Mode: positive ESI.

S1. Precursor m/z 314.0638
314.0639 (100, C11H17KNO7+ (precursor)), 70.0659 (11, C4H8N+), 116.0709 (9, C5H10NO2+), 115.0868 (5), 154.0863 (4, C8H12NO2+), 199.1195 (4), 107.0497 (3, C7H7O+), 296.1135 (3), 157.0973 (3), 217.1301 (3), 137.0602 (3, C8H9O2+), 171.1129 (3), 167.0704 (3, C9H11O3+), 297.1460 (2), 112.0873 (2), 267.1346 (2), 81.0339 (2, C5H5O+), 84.0812 (2, C5H10N+), 152.0710 (2, C8H10NO2+), 228.0771 (2), 114.1028 (2), 223.0723 (2), 87.0447 (1, C4H7O2+), 72.0815 (1, C4H10N+), 153.0543 (1, C8H9O3+), 298.1734 (1), 95.0610 (1), 97.0288 (1, C5H5O2+)
-> Tentative composition C11H17KNO7+. This ion alone may not settle the call. (p = 0.88). Elutes at 2.0 min.

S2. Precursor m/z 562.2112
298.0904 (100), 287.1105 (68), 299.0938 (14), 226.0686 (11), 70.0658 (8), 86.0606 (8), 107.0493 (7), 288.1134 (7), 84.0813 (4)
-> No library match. No formula scored well. Fragments with one fitting formula: 107.0493 C7H7O+, 86.0606 C4H8NO+, 70.0658 C4H8N+. Elutes at 2.0 min.

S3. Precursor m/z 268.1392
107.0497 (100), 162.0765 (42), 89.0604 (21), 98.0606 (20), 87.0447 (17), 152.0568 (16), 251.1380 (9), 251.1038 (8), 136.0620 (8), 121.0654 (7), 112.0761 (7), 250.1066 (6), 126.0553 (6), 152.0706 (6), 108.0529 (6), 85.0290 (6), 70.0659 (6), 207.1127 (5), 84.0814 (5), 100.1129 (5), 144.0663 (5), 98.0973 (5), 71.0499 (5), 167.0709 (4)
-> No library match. Candidate ion formulas, none certain: C10H22NO7+, score 0.87. Assuming C10H22NO7+: fragment formulas: 167.0709 C9H11O3+, 162.0765 C6H12NO4+, 152.0706 C8H10NO2+, 152.0568 C4H10NO5+, 121.0654 C8H9O+, 107.0497 C7H7O+, 89.0604 C4H9O2+, 87.0447 C4H7O2+, 85.0290 C4H5O2+, 71.0499 C4H7O+. Elutes at 2.0 min.

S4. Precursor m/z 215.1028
116.0710 (100, C5H10NO2+ loss of C4H5NO2), 70.0659 (45, C4H8N+), 173.0926 (10, C7H13N2O3+ loss of C2H2O), 198.1120 (8), 72.0815 (8, C4H10N+), 100.0399 (8, C4H6NO2+), 117.0745 (7), 137.0710 (6, C7H9N2O+ loss of C2H6O3), 198.0764 (6, C9H12NO4+ loss of NH3), 81.0341 (6, C5H5O+), 170.0813 (5, C8H12NO3+ loss of CH3NO), 215.1049 (5, C9H15N2O4+ (precursor)), 98.0604 (4, C5H8NO+), 124.0760 (4, C7H10NO+ loss of C2H5NO3)
-> Tentatively 1-(2-acetamidoacetyl)pyrrolidine-2-carboxylic acid, CC(=O)NCC(=O)N1CCCC1C(=O)O or a related isomer (C9H14N2O4, [M+H]+). Class: Carboxylic acids and derivatives. (p = 0.50). Elutes at 2.0 min.
Ranked candidates for C9H14N2O4 [M+H]+: 37% 1-(2-acetamidoacetyl)pyrrolidine-2-carboxylic acid, CC(=O)NCC(=O)N1CCCC1C(=O)O; 63% other

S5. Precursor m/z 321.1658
138.0552 (100, C7H8NO2+), 304.1399 (78, C13H22NO7+ loss of NH3), 276.1084 (66, C11H18NO7+ loss of C2H7N), 286.1292 (52, C13H20NO6+ loss of H2O + NH3), 123.0446 (38, C7H7O2+), 125.0476 (35, C6H7NO2+•), 124.0479 (34), 180.1023 (31, C10H14NO2+), 186.0763 (25, C8H12NO4+), 72.0815 (23, C4H10N+), 144.0656 (22, C6H10NO3+), 126.0556 (22, C6H8NO2+), 258.1340 (21, C12H20NO5+ loss of CH5NO2), 84.0815 (18, C5H10N+), 85.0291 (18, C4H5O2+), 226.1075 (17, C11H16NO4+ loss of C2H9NO3), 168.0655 (16, C8H10NO3+), 125.0163 (14), 278.1334 (13), 127.0393 (13, C6H7O3+), 277.1111 (12), 152.0712 (12, C8H10NO2+), 160.0758 (12, C10H10NO+), 110.0716 (11), 70.0659 (11, C4H8N+), 219.0591 (11), 96.0449 (9, C5H6NO+), 97.0290 (9, C5H5O2+)
-> Tentative composition C13H25N2O7+. (p = 0.81). Elutes at 2.0 min.
Ranked candidates for C13H24N2O7 [M+H]+: 5% CCCC(OC1OC(CO)C(O)C(O)C1NC(C)=O)C(N)=O; 4% CC(=O)NC1C(OCCCCC(N)=O)OC(CO)C(O)C1O; 4% CC(=O)NC1C(OC(C)C(N)C(C)=O)OC(CO)C(O)C1O; 4% CNC(COC1OC(CO)C(O)C(O)C1NC(C)=O)C(C)=O; 83% other

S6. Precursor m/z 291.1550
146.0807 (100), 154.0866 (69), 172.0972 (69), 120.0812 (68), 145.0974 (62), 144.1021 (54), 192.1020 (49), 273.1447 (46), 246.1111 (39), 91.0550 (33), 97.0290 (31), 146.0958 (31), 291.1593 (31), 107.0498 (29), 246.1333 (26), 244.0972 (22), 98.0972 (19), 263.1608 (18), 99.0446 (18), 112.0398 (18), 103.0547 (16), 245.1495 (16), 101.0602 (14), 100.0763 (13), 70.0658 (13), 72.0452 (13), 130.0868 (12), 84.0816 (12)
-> Possibly a dimer of the ion at 146.0807. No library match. No formula scored well. Losses from the precursor: H2O to 273.1447, CO to 263.1608, CH3NO to 246.1333, C6H10O4 to 145.0974. Fragments with one fitting formula: 172.0972 C8H14NO3+, 154.0866 C8H12NO2+, 145.0974 C6H13N2O2+, 144.1021 C7H14NO2+, 130.0868 C6H12NO2+, 120.0812 C8H10N+, 112.0398 C5H6NO2+, 107.0498 C7H7O+, 103.0547 C8H7+, 101.0602 C5H9O2+, 100.0763 C5H10NO+, 99.0446 C5H7O2+, 98.0972 C6H12N+, 97.0290 C5H5O2+, 91.0550 C7H7+, 84.0816 C5H10N+, 70.0658 C4H8N+. Elutes at 2.0 min.

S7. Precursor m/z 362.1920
88.1127 (100, C5H14N+), 276.1082 (24, C11H18NO7+ loss of C4H10N2), 88.0763 (22, C4H10NO+), 138.0553 (20, C7H8NO2+), 71.0863 (14, C5H11+), 86.0970 (11, C5H12N+), 200.0914 (7), 186.0764 (6, C8H12NO4+), 168.0663 (6, C8H10NO3+), 107.0497 (6, C7H7O+), 215.1406 (5, C10H19N2O3+), 84.0816 (5, C5H10N+), 144.0659 (5, C6H10NO3+), 126.0551 (4, C6H8NO2+), 110.0717 (4, C5H8N3+), 70.0658 (4, C4H8N+)
-> Tentative composition C15H28N3O7+. This ion alone may not settle the call. (p = 0.55). Elutes at 2.1 min.

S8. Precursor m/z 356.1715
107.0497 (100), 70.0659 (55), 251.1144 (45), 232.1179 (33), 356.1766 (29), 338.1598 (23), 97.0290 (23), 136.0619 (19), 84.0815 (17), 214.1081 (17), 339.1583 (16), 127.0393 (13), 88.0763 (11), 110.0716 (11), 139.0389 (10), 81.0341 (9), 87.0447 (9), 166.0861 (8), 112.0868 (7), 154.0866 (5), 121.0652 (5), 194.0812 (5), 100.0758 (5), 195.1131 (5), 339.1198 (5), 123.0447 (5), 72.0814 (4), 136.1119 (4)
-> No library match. No formula scored well. Fragments with one fitting formula: 154.0866 C8H12NO2+, 136.0619 C5H6N5+, 127.0393 C6H7O3+, 121.0652 C8H9O+, 110.0716 C5H8N3+, 107.0497 C7H7O+, 97.0290 C5H5O2+, 88.0763 C4H10NO+, 87.0447 C4H7O2+, 84.0815 C5H10N+, 81.0341 C5H5O+. Elutes at 2.1 min.

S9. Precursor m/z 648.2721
648.2737 (100, C26H42N5O14+ (precursor)), 128.0710 (94, C6H10NO2+), 138.0552 (82, C7H8NO2+), 191.1030 (45, C7H15N2O4+), 320.1458 (27, C12H22N3O7+), 173.0924 (25, C7H13N2O3+), 144.0659 (21, C6H10NO3+), 186.0766 (21, C8H12NO4+), 126.0554 (19, C6H8NO2+), 168.0657 (18, C8H10NO3+), 463.2055 (13, C18H31N4O10+), 301.1393 (13, C11H19N5O5+•), 84.0450 (10, C4H6NO+), 257.1140 (9, C11H17N2O5+), 127.0394 (9, C6H7O3+), 163.0604 (9, C6H11O5+), 193.0974 (9, C10H13N2O2+), 85.0290 (9, C4H5O2+), 82.0656 (9, C5H8N+), 116.0708 (7, C5H10NO2+), 139.0589 (7), 174.0771 (6, C7H12NO4+), 154.0860 (6), 129.0748 (6), 96.0449 (6, C5H6NO+), 302.1387 (5), 84.0814 (5, C5H10N+), 109.0289 (5, C6H5O2+)
-> Likely formula C26H41N5O14 ([M+H]+, ion C26H42N5O14+). (p = 0.78). Elutes at 2.2 min.
Ranked candidates: 21% CC(=O)NC1C2OCC(O2)C(O)C1OC(C)C(=O)NC(C)C(=O)NC(CCC(=O)NC(CCCC(N)C(=O)O)C(=O)O)C(=O)O as [M+H]+; 13% CC(=O)NC1C(O)OC(CO)C(O)C1OC(C)C(=O)NC(C)C(=O)NC(CCC(=O)NC(CCCC(N)C(=O)O)C(=O)O)C(=O)O as [M+H-H2O]+; 66% other

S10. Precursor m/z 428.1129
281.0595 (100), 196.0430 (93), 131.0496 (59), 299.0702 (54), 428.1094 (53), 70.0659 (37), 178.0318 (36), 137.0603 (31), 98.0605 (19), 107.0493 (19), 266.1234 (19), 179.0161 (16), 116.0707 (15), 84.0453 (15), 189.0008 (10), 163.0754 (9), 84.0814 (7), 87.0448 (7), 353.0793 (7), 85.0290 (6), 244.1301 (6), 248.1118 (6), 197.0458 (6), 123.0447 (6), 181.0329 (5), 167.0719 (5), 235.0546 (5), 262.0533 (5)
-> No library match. No formula scored well. Losses from the precursor: C5H7NO3 to 299.0702. Fragments with one fitting formula: 137.0603 C8H9O2+, 123.0447 C7H7O2+, 116.0707 C5H10NO2+, 107.0493 C7H7O+, 98.0605 C5H8NO+, 87.0448 C4H7O2+, 85.0290 C4H5O2+, 84.0814 C5H10N+. Elutes at 2.2 min.

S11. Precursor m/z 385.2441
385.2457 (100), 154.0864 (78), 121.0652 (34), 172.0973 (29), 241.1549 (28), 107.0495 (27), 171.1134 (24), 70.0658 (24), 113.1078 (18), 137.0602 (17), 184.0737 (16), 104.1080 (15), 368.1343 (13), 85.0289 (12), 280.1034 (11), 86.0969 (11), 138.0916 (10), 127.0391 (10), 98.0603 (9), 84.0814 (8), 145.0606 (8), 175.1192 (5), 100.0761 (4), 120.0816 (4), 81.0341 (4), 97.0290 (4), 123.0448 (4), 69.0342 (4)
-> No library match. No formula scored well. Fragments with one fitting formula: 172.0973 C8H14NO3+, 171.1134 C8H15N2O2+, 154.0864 C8H12NO2+, 138.0916 C8H12NO+, 137.0602 C8H9O2+, 127.0391 C6H7O3+, 121.0652 C8H9O+, 120.0816 C8H10N+, 113.1078 C6H13N2+, 107.0495 C7H7O+, 100.0761 C5H10NO+, 98.0603 C5H8NO+, 86.0969 C5H12N+, 85.0289 C4H5O2+, 84.0814 C5H10N+, 81.0341 C5H5O+, 70.0658 C4H8N+. Elutes at 2.2 min.

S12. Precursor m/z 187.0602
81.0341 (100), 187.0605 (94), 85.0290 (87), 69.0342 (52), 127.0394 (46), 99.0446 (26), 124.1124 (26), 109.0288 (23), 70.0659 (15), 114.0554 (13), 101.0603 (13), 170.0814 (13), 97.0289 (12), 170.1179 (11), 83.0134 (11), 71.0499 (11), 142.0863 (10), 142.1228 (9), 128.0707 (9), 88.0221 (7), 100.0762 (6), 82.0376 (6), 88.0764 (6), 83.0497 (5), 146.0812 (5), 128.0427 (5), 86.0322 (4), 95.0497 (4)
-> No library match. No formula scored well. Losses from the precursor: C2H4O2 to 127.0394, C3H2O3 to 101.0603. Fragments with one fitting formula: 127.0394 C6H7O3+, 114.0554 C5H8NO2+, 109.0288 C6H5O2+, 101.0603 C5H9O2+, 99.0446 C5H7O2+, 97.0289 C5H5O2+, 85.0290 C4H5O2+, 83.0497 C5H7O+, 83.0134 C4H3O2+, 81.0341 C5H5O+, 69.0342 C4H5O+. Elutes at 2.2 min.

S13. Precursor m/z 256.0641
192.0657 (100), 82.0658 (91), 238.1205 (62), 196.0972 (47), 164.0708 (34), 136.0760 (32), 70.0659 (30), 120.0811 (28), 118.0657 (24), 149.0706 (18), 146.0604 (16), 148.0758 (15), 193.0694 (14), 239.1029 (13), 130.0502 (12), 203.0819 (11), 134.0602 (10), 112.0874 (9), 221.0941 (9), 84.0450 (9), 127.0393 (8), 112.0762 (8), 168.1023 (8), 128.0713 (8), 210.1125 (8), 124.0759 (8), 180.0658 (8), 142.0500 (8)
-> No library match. No formula scored well. Fragments with one fitting formula: 146.0604 C9H8NO+, 136.0760 C8H10NO+, 134.0602 C8H8NO+, 130.0502 C5H8NO3+, 128.0713 C6H10NO2+, 127.0393 C6H7O3+, 124.0759 C7H10NO+, 120.0811 C8H10N+, 118.0657 C8H8N+, 112.0762 C6H10NO+, 84.0450 C4H6NO+, 82.0658 C5H8N+, 70.0659 C4H8N+. Elutes at 2.2 min.

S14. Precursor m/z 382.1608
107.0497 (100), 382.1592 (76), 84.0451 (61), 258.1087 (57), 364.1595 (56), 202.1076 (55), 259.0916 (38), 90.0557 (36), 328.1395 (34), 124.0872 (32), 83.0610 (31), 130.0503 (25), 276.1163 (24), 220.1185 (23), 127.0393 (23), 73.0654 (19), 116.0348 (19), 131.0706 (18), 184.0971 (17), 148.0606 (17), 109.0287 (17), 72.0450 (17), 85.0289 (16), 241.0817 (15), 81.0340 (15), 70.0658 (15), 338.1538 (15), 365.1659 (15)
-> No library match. No formula scored well. Fragments with one fitting formula: 131.0706 C6H11O3+, 130.0503 C5H8NO3+, 127.0393 C6H7O3+, 124.0872 C6H10N3+, 116.0348 C4H6NO3+, 109.0287 C6H5O2+, 107.0497 C7H7O+, 90.0557 C3H8NO2+, 85.0289 C4H5O2+, 84.0451 C4H6NO+, 83.0610 C4H7N2+, 81.0340 C5H5O+, 73.0654 C4H9O+, 72.0450 C3H6NO+, 70.0658 C4H8N+. Elutes at 2.3 min.

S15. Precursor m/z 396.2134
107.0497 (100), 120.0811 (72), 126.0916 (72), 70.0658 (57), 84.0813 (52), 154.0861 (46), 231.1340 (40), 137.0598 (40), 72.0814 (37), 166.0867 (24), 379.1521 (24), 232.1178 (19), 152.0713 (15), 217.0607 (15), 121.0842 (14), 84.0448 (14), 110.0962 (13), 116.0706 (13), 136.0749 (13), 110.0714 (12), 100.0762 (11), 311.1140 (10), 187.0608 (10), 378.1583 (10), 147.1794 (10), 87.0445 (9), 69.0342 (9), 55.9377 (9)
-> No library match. No formula scored well. Fragments with one fitting formula: 152.0713 C8H10NO2+, 126.0916 C7H12NO+, 120.0811 C8H10N+, 110.0714 C5H8N3+, 107.0497 C7H7O+, 100.0762 C5H10NO+, 87.0445 C4H7O2+, 84.0813 C5H10N+, 84.0448 C4H6NO+, 72.0814 C4H10N+, 70.0658 C4H8N+, 69.0342 C4H5O+. Elutes at 2.3 min.

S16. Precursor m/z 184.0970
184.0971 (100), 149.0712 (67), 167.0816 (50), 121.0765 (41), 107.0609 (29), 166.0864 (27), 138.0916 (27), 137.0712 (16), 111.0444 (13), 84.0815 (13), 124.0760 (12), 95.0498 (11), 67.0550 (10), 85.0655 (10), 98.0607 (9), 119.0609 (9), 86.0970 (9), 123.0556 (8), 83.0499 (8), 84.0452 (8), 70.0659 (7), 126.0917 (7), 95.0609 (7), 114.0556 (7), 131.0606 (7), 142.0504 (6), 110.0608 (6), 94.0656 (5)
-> Ion formula C9H14NO3+; adduct and structure open. This ion alone may not settle the call. Much of the strong signal is not assigned to this ion. Elutes at 2.3 min.

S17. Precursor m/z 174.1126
156.1022 (100, C8H14NO2+ loss of H2O), 174.1141 (69, C8H16NO3+ (precursor)), 98.9848 (50), 87.0447 (49, C4H7O2+ loss of C4H9NO), 84.0451 (48, C4H6NO+ loss of C4H10O2), 70.0659 (42, C4H8N+), 84.0814 (31, C5H10N+ loss of C3H6O3), 112.0761 (27, C6H10NO+ loss of C2H6O2), 138.0918 (24, C8H12NO+ loss of 2 H2O), 86.0608 (23, C4H8NO+ loss of C4H8O2), 88.0764 (21, C4H10NO+ loss of C4H6O2), 128.0710 (17, C6H10NO2+ loss of C2H6O), 110.0970 (17, C7H12N+ loss of CH2O2 + H2O), 110.0605 (16, C6H8NO+ loss of C2H8O2), 128.1073 (15, C7H14NO+ loss of CH2O2), 130.0869 (14, C6H12NO2+ loss of C2H4O), 85.0290 (14, C4H5O2+ loss of C4H11NO), 114.0555 (14, C5H8NO2+ loss of C3H8O), 157.1061 (14), 79.0549 (13, C6H7+ loss of C2H9NO3), 71.0499 (13, C4H7O+), 146.0818 (12, C6H12NO3+ loss of C2H4), 60.0565 (12), 69.0342 (11, C4H5O+), 115.0398 (11, C5H7O3+ loss of C3H9N), 116.0712 (11, C5H10NO2+ loss of C3H6O), 93.0704 (11, C7H9+ loss of CH7NO3), 139.0756 (10, C8H11O2+ loss of H2O + NH3)
-> Likely formula C8H15NO3 ([M+H]+, ion C8H16NO3+). (p = 0.84). Elutes at 2.3 min.

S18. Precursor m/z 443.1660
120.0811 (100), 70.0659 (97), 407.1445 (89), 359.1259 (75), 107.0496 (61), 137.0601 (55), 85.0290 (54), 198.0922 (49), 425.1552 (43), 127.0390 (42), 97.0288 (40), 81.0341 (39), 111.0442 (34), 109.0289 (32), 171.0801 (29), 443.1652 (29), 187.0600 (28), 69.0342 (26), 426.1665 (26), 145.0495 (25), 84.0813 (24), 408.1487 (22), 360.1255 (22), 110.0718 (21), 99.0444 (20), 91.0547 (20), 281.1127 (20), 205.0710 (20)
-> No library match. No formula scored well. Losses from the precursor: C6H10O5 to 281.1127. Fragments with one fitting formula: 127.0390 C6H7O3+, 120.0811 C8H10N+, 111.0442 C6H7O2+, 110.0718 C5H8N3+, 109.0289 C6H5O2+, 107.0496 C7H7O+, 99.0444 C5H7O2+, 97.0288 C5H5O2+, 91.0547 C7H7+, 85.0290 C4H5O2+, 84.0813 C5H10N+, 81.0341 C5H5O+, 70.0659 C4H8N+, 69.0342 C4H5O+. Elutes at 2.3 min.

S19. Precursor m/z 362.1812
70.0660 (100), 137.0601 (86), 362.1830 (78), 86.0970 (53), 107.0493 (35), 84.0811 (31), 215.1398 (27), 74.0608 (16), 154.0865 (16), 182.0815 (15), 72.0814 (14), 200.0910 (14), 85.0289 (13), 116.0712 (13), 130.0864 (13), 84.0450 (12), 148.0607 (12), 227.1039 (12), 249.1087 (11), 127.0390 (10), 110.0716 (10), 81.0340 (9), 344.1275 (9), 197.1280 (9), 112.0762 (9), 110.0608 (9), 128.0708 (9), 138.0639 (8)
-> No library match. No formula scored well. Fragments with one fitting formula: 154.0865 C8H12NO2+, 130.0864 C6H12NO2+, 128.0708 C6H10NO2+, 127.0390 C6H7O3+, 116.0712 C5H10NO2+, 112.0762 C6H10NO+, 110.0716 C5H8N3+, 110.0608 C6H8NO+, 107.0493 C7H7O+, 86.0970 C5H12N+, 85.0289 C4H5O2+, 84.0811 C5H10N+, 84.0450 C4H6NO+, 81.0340 C5H5O+, 74.0608 C3H8NO+, 72.0814 C4H10N+. Elutes at 2.4 min.

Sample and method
Organism or sample type: Cyrtopodium glutiniferum
Instrument: Q Exactive Plus
Preparation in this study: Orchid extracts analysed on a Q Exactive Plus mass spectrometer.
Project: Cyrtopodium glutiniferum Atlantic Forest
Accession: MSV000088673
